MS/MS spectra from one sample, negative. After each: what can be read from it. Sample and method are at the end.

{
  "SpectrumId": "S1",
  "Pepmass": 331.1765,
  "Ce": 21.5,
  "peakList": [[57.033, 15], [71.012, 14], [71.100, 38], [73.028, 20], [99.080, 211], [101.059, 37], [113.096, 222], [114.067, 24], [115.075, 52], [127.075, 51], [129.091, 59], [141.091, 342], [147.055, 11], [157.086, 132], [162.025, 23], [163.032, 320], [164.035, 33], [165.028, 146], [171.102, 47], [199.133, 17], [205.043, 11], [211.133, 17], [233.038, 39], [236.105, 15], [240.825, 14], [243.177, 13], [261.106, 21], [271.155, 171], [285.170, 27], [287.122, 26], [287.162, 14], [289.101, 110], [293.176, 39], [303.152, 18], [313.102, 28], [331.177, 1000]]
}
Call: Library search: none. No confident formula. Neutral losses: C2H4O2 to 271.155. RT = 1.2 min

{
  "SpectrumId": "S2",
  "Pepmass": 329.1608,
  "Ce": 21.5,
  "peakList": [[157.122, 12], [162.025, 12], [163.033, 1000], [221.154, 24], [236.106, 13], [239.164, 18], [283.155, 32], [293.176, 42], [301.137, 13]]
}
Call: The ion is C16H25O7-. A better scan would help confirm this. Some main peaks are unassigned, so the spectrum may be mixed. The spectrum may be mixed. RT = 1.2 min

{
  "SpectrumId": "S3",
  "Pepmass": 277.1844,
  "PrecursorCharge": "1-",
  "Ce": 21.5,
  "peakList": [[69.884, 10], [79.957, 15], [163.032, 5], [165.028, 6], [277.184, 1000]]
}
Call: Ion formula probably C14H29O3S-. A better scan would help confirm this. RT = 1.2 min

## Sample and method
Sample origin: Solanum lycopersicum
Acquired on: Thermo Q Exactive Plus Orbitrap
Study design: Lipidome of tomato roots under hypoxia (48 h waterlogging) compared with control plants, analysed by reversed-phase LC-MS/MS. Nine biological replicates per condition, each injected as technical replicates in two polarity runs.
This injection: strain: Moneymaker; extract: isopropanol/chloroform/methanol lipid extraction; method: C30 reversed phase, negative mode; material: roots; treatment: control (no waterlogging)
Dataset: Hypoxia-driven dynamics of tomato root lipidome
